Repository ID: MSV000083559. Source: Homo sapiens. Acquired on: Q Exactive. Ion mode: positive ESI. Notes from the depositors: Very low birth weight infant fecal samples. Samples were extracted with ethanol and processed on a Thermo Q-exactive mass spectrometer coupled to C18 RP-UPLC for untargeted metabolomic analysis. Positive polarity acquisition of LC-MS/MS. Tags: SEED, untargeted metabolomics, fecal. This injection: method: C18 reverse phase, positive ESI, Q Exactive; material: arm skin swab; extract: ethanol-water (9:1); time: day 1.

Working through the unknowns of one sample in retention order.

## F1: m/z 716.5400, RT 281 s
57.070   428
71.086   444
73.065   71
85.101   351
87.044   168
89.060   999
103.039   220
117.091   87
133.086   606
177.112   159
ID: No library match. Formula: undetermined. Low-mass fragments fit 103.039 C4H7O3+, 89.060 C4H9O2+, 87.044 C4H7O2+, 85.101 C6H13+, 71.086 C5H11+, 57.070 C4H9+.

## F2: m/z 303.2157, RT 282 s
57.070   94 [C4H9+]
71.013   168 [C3H3O2+]
89.023   999 [C3H5O3+]
90.027   33
145.086   240 [C7H13O3+]
146.089   20
ID: Tentatively dibutyl 2-butoxybutanedioate, CCCCOC(=O)CC(OCCCC)C(=O)OCCCC (C16H30O5, [M+H]+).
Candidates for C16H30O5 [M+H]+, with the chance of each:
60% dibutyl 2-butoxybutanedioate, CCCCOC(=O)CC(OCCCC)C(=O)OCCCC
9% bis(2-methylpropyl) 2-(2-methylpropoxy)butanedioate, CC(C)COC(=O)CC(OCC(C)C)C(=O)OCC(C)C
31% not listed

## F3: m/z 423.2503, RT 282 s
57.070   19
134.984   37
152.995   178 [C3H6O5P+]
162.979   187 [C4H4O5P+]
180.990   999 [C4H6O6P+]
181.993   45
199.000   33
237.052   116 [C8H14O6P+]
293.114   28
311.125   34
ID: Tentatively dibutyl 2-dibutoxyphosphorylbutanedioate, CCCCOC(=O)CC(C(=O)OCCCC)P(=O)(OCCCC)OCCCC (C20H39O7P, [M+H]+). Class: Organic phosphonic acids and derivatives.
Candidates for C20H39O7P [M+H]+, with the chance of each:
63% dibutyl 2-dibutoxyphosphorylbutanedioate, CCCCOC(=O)CC(C(=O)OCCCC)P(=O)(OCCCC)OCCCC
37% not listed

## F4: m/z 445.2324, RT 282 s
177.029   53 [C4H11NaO4P+]
179.068   205 [C8H12NaO3+]
259.034   183 [C8H13NaO6P+]
287.101   60 [C11H21NaO5P+]
315.096   206 [C12H21NaO6P+]
333.107   65 [C12H23NaO7P+]
343.165   76
371.159   49 [C16H29NaO6P+ (loss of C4H10O)]
389.170   181 [C16H31NaO7P+ (loss of C4H8)]
445.233   999 [C20H39NaO7P+ precursor]
ID: Tentatively dibutyl 2-dibutoxyphosphorylbutanedioate, CCCCOC(=O)CC(C(=O)OCCCC)P(=O)(OCCCC)OCCCC (C20H39O7P, [M+Na]+).
Candidates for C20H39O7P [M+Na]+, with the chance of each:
54% dibutyl 2-dibutoxyphosphorylbutanedioate, CCCCOC(=O)CC(C(=O)OCCCC)P(=O)(OCCCC)OCCCC
6% CC(C)COC(=O)CC(C(=O)OCC(C)C)P(=O)(OCC(C)C)OCC(C)C (in silico)
40% not listed

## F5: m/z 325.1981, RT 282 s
57.070   9 [C4H9+]
71.086   5 [C5H11+]
186.222   21
269.136   28 [C12H22NaO5+ (loss of C4H8)]
325.198   999 [C16H30NaO5+ precursor]
ID: Tentative composition C16H30NaO5+. This scan alone may not settle the call.

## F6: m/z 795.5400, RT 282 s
57.070   83 [C4H9+]
71.086   94 [C5H11+]
73.029   127 [C3H5O2+]
81.070   54 [C6H9+]
87.044   55 [C4H7O2+]
89.060   183 [C4H9O2+]
107.086   61 [C8H11+]
125.096   63
133.086   98 [C6H13O3+]
795.544   999 [C39H80NaO14+ precursor]
ID: Likely formula C39H80O14 ([M+Na]+, ion C39H80NaO14+). Class: Organooxygen compounds. Another ion of the same compound would help confirm this.

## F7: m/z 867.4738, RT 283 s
179.068   89 [C8H12NaO3+]
259.034   81 [C8H13NaO6P+]
287.101   23
315.096   120 [C12H21NaO6P+]
333.107   34
343.165   41
371.160   33
389.170   106
445.233   999
446.236   186
ID: Tentative composition C40H78NaO14P2+.

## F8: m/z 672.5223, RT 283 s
57.070   429 [C4H9+]
71.086   474 [C5H11+]
73.065   69 [C4H9O+]
85.101   331 [C6H13+]
87.044   129 [C4H7O2+]
89.060   999 [C4H9O2+]
103.039   211 [C4H7O3+]
117.091   80 [C6H13O2+]
133.086   599 [C6H13O3+]
177.112   168 [C8H17O4+]
ID: Likely formula C34H70O11 ([M+NH4]+, ion C34H74NO11+). This scan alone may not settle the call.
Candidates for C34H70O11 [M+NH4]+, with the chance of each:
15% CCCCOC(C)COC(C)COC(C)COC(C)COC(C)COC(C)COC(C)COC(C)COC(C)COC(C)CO
13% CCCCOCC(C)OCC(C)OCC(C)OCC(C)OCC(C)OCC(C)OCC(C)OCC(C)OCC(C)OCC(C)O (in silico)
72% not listed

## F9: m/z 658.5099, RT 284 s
57.070   297 [C4H9+]
71.086   308 [C5H11+]
73.065   72 [C4H9O+]
85.101   192 [C6H13+]
87.044   81 [C4H7O2+]
89.060   999 [C4H9O2+]
90.063   34
117.091   68 [C6H13O2+]
133.086   545 [C6H13O3+]
177.112   160 [C8H17O4+]
ID: Tentatively C13-Alcohol-10-ethoxylate, CCCCCCCCCCCCCOCCOCCOCCOCCOCCOCCOCCOCCOCCOCCO or a related isomer (C33H68O11, [M+NH4]+).
Candidates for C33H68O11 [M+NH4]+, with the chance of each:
38% C13-Alcohol-10-ethoxylate, CCCCCCCCCCCCCOCCOCCOCCOCCOCCOCCOCCOCCOCCOCCO
4% CC(C)CCCCCCCCCCOCCOCCOCCOCCOCCOCCOCCOCCOCCOCCO
58% not listed

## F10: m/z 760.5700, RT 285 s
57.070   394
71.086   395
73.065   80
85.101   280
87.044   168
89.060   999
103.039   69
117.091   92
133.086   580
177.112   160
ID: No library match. Formula: undetermined. Low-mass fragments fit 103.039 C4H7O3+, 89.060 C4H9O2+, 87.044 C4H7O2+, 85.101 C6H13+, 71.086 C5H11+, 57.070 C4H9+.

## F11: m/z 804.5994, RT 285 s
57.070   365 [C4H9+]
71.086   417 [C5H11+]
73.065   82 [C4H9O+]
85.101   279 [C6H13+]
87.044   161 [C4H7O2+]
89.060   999 [C4H9O2+]
117.091   100 [C6H13O2+]
133.086   565 [C6H13O3+]
177.112   167 [C8H17O4+]
447.347   60
ID: Tentatively CCCCCCCCCCCCCCOCCOCCOCCOCCOCCOCCOCCOCCOCCOCCOCCOCCOCCO or a related isomer (C40H82O14, [M+NH4]+).
Candidates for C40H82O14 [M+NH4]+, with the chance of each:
52% CCCCCCCCCCCCCCOCCOCCOCCOCCOCCOCCOCCOCCOCCOCCOCCOCCOCCO
48% not listed

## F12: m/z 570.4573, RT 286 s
57.070   279 [C4H9+]
71.086   279 [C5H11+]
73.065   61 [C4H9O+]
85.101   188 [C6H13+]
87.044   47 [C4H7O2+]
89.060   999 [C4H9O2+]
117.091   48 [C6H13O2+]
133.086   534 [C6H13O3+]
177.112   155 [C8H17O4+]
371.228   51 [C16H35O9+]
ID: Tentatively CCCCCCCCCCCCCOCCOCCOCCOCCOCCOCCOCCOCCO or a related isomer (C29H60O9, [M+NH4]+). Class: Organooxygen compounds.
Candidates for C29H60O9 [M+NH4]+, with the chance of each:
41% CCCCCCCCCCCCCOCCOCCOCCOCCOCCOCCOCCOCCO
10% CC(C)CCCCCCCCCCOCCOCCOCCOCCOCCOCCOCCOCCO
49% not listed

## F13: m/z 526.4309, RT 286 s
57.070   288 [C4H9+]
71.086   312 [C5H11+]
85.101   214 [C6H13+]
87.044   39
89.060   999
90.063   39
133.086   624
177.112   167
327.201   135 [C14H31O8+]
509.405   50 [C27H57O8+ (loss of NH3)]
ID: Tentatively CCCCCCCCCCCCCOCCOCCOCCOCCOCCOCCOCCO or a related isomer (C27H56O8, [M+NH4]+).
Candidates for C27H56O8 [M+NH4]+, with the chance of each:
69% CCCCCCCCCCCCCOCCOCCOCCOCCOCCOCCOCCO
4% CC(C)CCCCCCCCCCOCCOCCOCCOCCOCCOCCOCCO
27% not listed

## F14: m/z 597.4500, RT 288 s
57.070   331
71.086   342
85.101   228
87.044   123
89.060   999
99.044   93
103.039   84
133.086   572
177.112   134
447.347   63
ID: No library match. Tentative formulas, best first: C31H66O8P+, score 0.09. Low-mass fragments fit 103.039 C4H7O3+, 89.060 C4H9O2+, 87.044 C4H7O2+, 85.101 C6H13+, 71.086 C5H11+, 57.070 C4H9+.

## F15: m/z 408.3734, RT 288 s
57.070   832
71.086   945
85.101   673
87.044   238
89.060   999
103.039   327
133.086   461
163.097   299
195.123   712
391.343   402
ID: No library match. Formula: undetermined. Low-mass fragments fit 103.039 C4H7O3+, 89.060 C4H9O2+, 87.044 C4H7O2+, 85.101 C6H13+, 71.086 C5H11+, 57.070 C4H9+.

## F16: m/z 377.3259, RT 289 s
57.070   356 [C4H9+]
71.086   341 [C5H11+]
85.101   203 [C6H13+]
89.060   999
90.063   40
107.070   65 [C4H11O3+]
133.086   404
151.097   66 [C6H15O4+]
177.112   62
195.123   372 [C8H19O5+]
ID: Tentatively 2-[2-[2-(2-tridecoxyethoxy)ethoxy]ethoxy]ethanol, CCCCCCCCCCCCCOCCOCCOCCOCCO or a related isomer (C21H44O5, [M+H]+).
Candidates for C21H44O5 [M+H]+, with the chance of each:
58% 2-[2-[2-(2-tridecoxyethoxy)ethoxy]ethoxy]ethanol, CCCCCCCCCCCCCOCCOCCOCCOCCO
42% not listed

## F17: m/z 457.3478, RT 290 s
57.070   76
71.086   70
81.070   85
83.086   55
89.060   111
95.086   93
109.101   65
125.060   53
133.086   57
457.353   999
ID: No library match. Formula: undetermined. Low-mass fragments fit 109.101 C8H13+, 95.086 C7H11+, 89.060 C4H9O2+, 83.086 C6H11+, 81.070 C6H9+, 71.086 C5H11+, 57.070 C4H9+.

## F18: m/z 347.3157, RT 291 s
57.070   999 [C4H9+]
69.070   50 [C5H9+]
71.086   980 [C5H11+]
85.101   631 [C6H13+]
87.044   235 [C4H7O2+]
89.060   809
107.070   52 [C4H11O3+]
131.070   192 [C6H11O3+]
133.086   153
151.097   463 [C6H15O4+]
ID: Tentatively 2-[2-(2-tetradecoxyethoxy)ethoxy]ethanol, CCCCCCCCCCCCCCOCCOCCOCCO or a related isomer (C20H42O4, [M+H]+).
Candidates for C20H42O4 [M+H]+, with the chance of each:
69% 2-[2-(2-tetradecoxyethoxy)ethoxy]ethanol, CCCCCCCCCCCCCCOCCOCCOCCO
31% not listed

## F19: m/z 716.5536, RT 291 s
57.070   359 [C4H9+]
71.086   391 [C5H11+]
73.065   86 [C4H9O+]
85.101   272 [C6H13+]
87.044   111 [C4H7O2+]
89.060   999 [C4H9O2+]
117.091   95 [C6H13O2+]
133.086   577 [C6H13O3+]
177.112   177 [C8H17O4+]
447.347   51
ID: Tentatively CCCCCCCCCCCCCCOCCOCCOCCOCCOCCOCCOCCOCCOCCOCCOCCO or a related isomer (C36H74O12, [M+NH4]+).
Candidates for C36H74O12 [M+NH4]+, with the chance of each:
56% CCCCCCCCCCCCCCOCCOCCOCCOCCOCCOCCOCCOCCOCCOCCOCCO
44% not listed

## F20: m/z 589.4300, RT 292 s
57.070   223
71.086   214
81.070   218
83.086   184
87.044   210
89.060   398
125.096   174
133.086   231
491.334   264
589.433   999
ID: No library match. Tentative formulas, best first: C32H61O9+, score 0.48. Low-mass fragments fit 89.060 C4H9O2+, 87.044 C4H7O2+, 83.086 C6H11+, 81.070 C6H9+, 71.086 C5H11+, 57.070 C4H9+.

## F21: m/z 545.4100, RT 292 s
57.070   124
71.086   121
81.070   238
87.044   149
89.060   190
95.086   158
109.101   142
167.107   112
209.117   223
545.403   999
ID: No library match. Formula: undetermined. Low-mass fragments fit 109.101 C8H13+, 95.086 C7H11+, 89.060 C4H9O2+, 87.044 C4H7O2+, 81.070 C6H9+, 71.086 C5H11+, 57.070 C4H9+.

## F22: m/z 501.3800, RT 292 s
57.070   68 [C4H9+]
71.086   67 [C5H11+]
81.070   64 [C6H9+]
89.060   78
95.086   73 [C7H11+]
107.086   51 [C8H11+]
109.065   46 [C7H9O+]
109.101   52 [C8H13+]
485.326   118
501.378   999 [C28H53O7+ precursor]
ID: Tentative composition C28H53O7+. This scan alone may not settle the call.

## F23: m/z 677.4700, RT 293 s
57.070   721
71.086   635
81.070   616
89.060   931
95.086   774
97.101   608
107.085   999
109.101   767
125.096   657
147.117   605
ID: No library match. Formula: undetermined. Low-mass fragments fit 147.117 C11H15+, 109.101 C8H13+, 107.085 C8H11+, 97.101 C7H13+, 95.086 C7H11+, 89.060 C4H9O2+, 81.070 C6H9+, 71.086 C5H11+, 57.070 C4H9+.

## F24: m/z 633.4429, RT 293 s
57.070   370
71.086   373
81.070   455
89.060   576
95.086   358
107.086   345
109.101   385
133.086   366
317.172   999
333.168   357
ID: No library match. Formula: undetermined. Low-mass fragments fit 109.101 C8H13+, 107.086 C8H11+, 95.086 C7H11+, 89.060 C4H9O2+, 81.070 C6H9+, 71.086 C5H11+, 57.070 C4H9+.

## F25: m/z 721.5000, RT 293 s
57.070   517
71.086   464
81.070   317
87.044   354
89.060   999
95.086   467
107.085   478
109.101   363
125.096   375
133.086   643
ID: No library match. Tentative formulas, best first: C38H74O10P+, score 0.35; C40H69N2O9+, score 0.20. Low-mass fragments fit 109.101 C8H13+, 107.085 C8H11+, 95.086 C7H11+, 89.060 C4H9O2+, 87.044 C4H7O2+, 81.070 C6H9+, 71.086 C5H11+, 57.070 C4H9+.

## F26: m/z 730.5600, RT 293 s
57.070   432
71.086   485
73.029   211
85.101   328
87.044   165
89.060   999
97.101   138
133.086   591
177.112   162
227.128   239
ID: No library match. Formula: undetermined. Low-mass fragments fit 97.101 C7H13+, 89.060 C4H9O2+, 87.044 C4H7O2+, 85.101 C6H13+, 73.029 C3H5O2+, 71.086 C5H11+, 57.070 C4H9+.

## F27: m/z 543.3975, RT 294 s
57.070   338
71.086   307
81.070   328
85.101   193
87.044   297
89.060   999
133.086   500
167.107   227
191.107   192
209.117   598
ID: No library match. Tentative formulas, best first: C29H55N2O7+, score 0.08. Low-mass fragments fit 89.060 C4H9O2+, 87.044 C4H7O2+, 85.101 C6H13+, 81.070 C6H9+, 71.086 C5H11+, 57.070 C4H9+.

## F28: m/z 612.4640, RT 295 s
57.070   455 [C4H9+]
71.086   539 [C5H11+]
81.070   149 [C6H9+]
85.101   339 [C6H13+]
87.044   544 [C4H7O2+]
89.060   999 [C4H9O2+]
95.085   142 [C7H11+]
109.101   149 [C8H13+]
133.086   504 [C6H13O3+]
177.112   145 [C8H17O4+]
ID: Likely formula C31H62O10 ([M+NH4]+, ion C31H66NO10+). This scan alone may not settle the call.

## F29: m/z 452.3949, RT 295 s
57.070   377 [C4H9+]
71.086   399 [C5H11+]
85.101   270 [C6H13+]
89.060   999
133.086   661
151.097   55 [C6H15O4+]
177.112   109
239.149   402 [C10H23O6+]
435.368   179 [C24H51O6+ (loss of NH3)]
436.372   53
ID: Tentatively CCCCCCCCCCCCCCOCCOCCOCCOCCOCCO or a related isomer (C24H50O6, [M+NH4]+).
Candidates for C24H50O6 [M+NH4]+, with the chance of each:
55% CCCCCCCCCCCCCCOCCOCCOCCOCCOCCO
45% not listed

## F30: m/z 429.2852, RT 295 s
71.049   520 [C4H7O+]
125.096   233
151.075   260 [C9H11O2+]
179.070   368 [C10H11O3+]
197.081   276 [C10H13O4+]
207.065   86 [C11H11O4+]
225.076   999 [C11H13O5+]
226.079   113
243.086   82 [C11H15O6+]
253.143   56 [C14H21O4+]
ID: Likely formula C23H40O7 ([M+H]+, ion C23H41O7+).

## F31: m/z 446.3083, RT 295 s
71.049   439 [C4H7O+]
125.096   163
151.075   175 [C9H11O2+]
179.070   289 [C10H11O3+]
197.081   245 [C10H13O4+]
225.076   999 [C11H13O5+]
226.079   116
243.086   124 [C11H15O6+]
281.138   95
299.148   109
ID: Likely formula C23H40O7 ([M+NH4]+, ion C23H44NO7+).

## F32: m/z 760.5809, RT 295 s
57.070   282 [C4H9+]
71.086   294 [C5H11+]
73.065   88 [C4H9O+]
85.101   217 [C6H13+]
87.044   120 [C4H7O2+]
89.060   999 [C4H9O2+]
117.091   103 [C6H13O2+]
133.086   530 [C6H13O3+]
177.112   141 [C8H17O4+]
447.347   55
ID: Tentatively CCCCCCCCCCCCCCOCCOCCOCCOCCOCCOCCOCCOCCOCCOCCOCCOCCO or a related isomer (C38H78O13, [M+NH4]+).
Candidates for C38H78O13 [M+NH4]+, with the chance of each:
53% CCCCCCCCCCCCCCOCCOCCOCCOCCOCCOCCOCCOCCOCCOCCOCCOCCO
47% not listed

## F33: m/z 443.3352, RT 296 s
57.070   89 [C4H9+]
69.070   96 [C5H9+]
81.070   128 [C6H9+]
95.086   121 [C7H11+]
109.101   90 [C8H13+]
127.075   86 [C7H11O2+]
173.096   90
407.331   130
425.342   85
443.338   999 [C23H48NaO6+ precursor]
ID: Tentative composition C23H48NaO6+. Another ion of the same compound would help confirm this.

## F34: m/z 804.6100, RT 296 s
57.070   262 [C4H9+]
71.086   274 [C5H11+]
73.065   75 [C4H9O+]
85.101   202 [C6H13+]
87.044   152 [C4H7O2+]
89.060   999 [C4H9O2+]
117.091   90 [C6H13O2+]
133.086   527 [C6H13O3+]
177.112   138 [C8H17O4+]
447.346   65
ID: Tentatively CCCCCCCCCCCCCCOCCOCCOCCOCCOCCOCCOCCOCCOCCOCCOCCOCCOCCO or a related isomer (C40H82O14, [M+NH4]+).
Candidates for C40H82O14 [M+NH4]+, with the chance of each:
37% CCCCCCCCCCCCCCOCCOCCOCCOCCOCCOCCOCCOCCOCCOCCOCCOCCOCCO
63% not listed
